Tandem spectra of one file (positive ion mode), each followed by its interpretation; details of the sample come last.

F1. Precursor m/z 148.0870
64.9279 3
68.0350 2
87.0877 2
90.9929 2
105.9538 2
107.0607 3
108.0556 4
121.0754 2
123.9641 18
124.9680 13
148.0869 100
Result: Best ion formula, uncertain: C8H10N3+. Possibly formed in the source. It comes off at 3.5 min.

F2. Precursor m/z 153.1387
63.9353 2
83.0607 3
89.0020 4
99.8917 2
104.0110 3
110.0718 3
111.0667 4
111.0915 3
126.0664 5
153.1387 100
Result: Best ion formula, uncertain: C9H17N2+. This ion alone may not settle the call. It comes off at 3.5 min.

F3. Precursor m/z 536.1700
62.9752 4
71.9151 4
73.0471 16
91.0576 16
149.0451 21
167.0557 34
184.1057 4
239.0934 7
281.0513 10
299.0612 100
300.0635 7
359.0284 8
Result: Reads as siloxane background ion. (p = 0.95). It comes off at 3.5 min.

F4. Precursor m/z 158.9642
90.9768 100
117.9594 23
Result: Reads as inorganic or metal-containing ion. A better scan would help confirm this. (p = 0.58). It comes off at 3.6 min.

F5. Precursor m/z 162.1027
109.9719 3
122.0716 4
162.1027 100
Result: Likely formula C9H11N3 ([M+H]+, ion C9H12N3+). A better scan would help confirm this. (p = 0.84). It comes off at 3.8 min.

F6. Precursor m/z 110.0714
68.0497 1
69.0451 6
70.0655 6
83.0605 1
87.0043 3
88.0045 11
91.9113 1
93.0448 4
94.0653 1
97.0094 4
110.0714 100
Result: Ion formula C5H8N3+; adduct and structure open. (p = 1.00). It comes off at 4.0 min.

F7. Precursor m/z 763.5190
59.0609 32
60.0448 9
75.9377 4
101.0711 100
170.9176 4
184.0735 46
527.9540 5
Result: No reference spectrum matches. No confident formula. It comes off at 4.1 min.

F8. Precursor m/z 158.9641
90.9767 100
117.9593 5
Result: Reads as inorganic or metal-containing ion. (p = 0.80). It comes off at 4.1 min.

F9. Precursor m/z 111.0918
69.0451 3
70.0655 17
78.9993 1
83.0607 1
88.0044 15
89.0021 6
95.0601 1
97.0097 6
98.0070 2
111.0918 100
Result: Ion formula C6H11N2+; adduct and structure open. It comes off at 4.2 min.

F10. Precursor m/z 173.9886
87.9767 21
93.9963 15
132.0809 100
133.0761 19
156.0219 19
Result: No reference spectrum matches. No confident formula. It comes off at 4.6 min.

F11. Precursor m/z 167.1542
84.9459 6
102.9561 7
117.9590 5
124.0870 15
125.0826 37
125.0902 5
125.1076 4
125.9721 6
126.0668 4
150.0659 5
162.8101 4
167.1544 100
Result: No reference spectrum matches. No confident formula. Precursor loses C3H6 to 125.1076. It comes off at 4.8 min.

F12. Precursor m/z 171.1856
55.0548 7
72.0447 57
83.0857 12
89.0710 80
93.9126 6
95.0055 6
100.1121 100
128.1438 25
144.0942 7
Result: Likely formula C10H22N2 ([M+H]+, ion C10H23N2+). It comes off at 4.8 min.

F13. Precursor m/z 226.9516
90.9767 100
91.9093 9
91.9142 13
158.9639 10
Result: Reads as inorganic or metal-containing ion. (p = 0.65). It comes off at 4.8 min.

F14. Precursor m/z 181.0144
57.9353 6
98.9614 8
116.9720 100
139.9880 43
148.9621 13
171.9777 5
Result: Reads as inorganic or metal-containing ion. (p = 0.80). It comes off at 4.9 min.

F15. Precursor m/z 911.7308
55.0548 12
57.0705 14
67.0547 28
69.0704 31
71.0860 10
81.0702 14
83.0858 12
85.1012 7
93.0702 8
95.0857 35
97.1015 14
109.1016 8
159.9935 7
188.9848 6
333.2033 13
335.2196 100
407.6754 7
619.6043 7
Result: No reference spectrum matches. No confident formula. It comes off at 5.1 min.

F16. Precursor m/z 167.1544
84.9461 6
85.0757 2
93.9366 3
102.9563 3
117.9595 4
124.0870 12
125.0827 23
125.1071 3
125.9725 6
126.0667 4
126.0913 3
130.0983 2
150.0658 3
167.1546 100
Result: Best ion formula, uncertain: C10H19N2+. This ion alone may not settle the call. It comes off at 5.3 min.

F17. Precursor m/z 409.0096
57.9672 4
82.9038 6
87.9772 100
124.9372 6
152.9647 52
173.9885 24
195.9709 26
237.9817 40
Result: Reads as inorganic or metal-containing ion. (p = 0.80). It comes off at 5.3 min.

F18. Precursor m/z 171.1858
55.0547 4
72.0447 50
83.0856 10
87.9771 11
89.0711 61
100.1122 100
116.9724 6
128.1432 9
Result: Likely formula C10H22N2 ([M+H]+, ion C10H23N2+). It comes off at 5.3 min.

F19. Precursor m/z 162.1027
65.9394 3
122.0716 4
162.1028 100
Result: Best ion formula, uncertain: C9H12N3+. A better scan would help confirm this. (p = 0.89). It comes off at 5.3 min.

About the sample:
Mass spectrometer: Q Exactive
Study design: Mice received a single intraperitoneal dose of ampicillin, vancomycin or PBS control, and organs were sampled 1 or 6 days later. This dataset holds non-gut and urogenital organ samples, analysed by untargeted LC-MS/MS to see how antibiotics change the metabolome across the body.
This injection: run type: blank
Study: ABX 3D Mouse Plates 22-28
Repository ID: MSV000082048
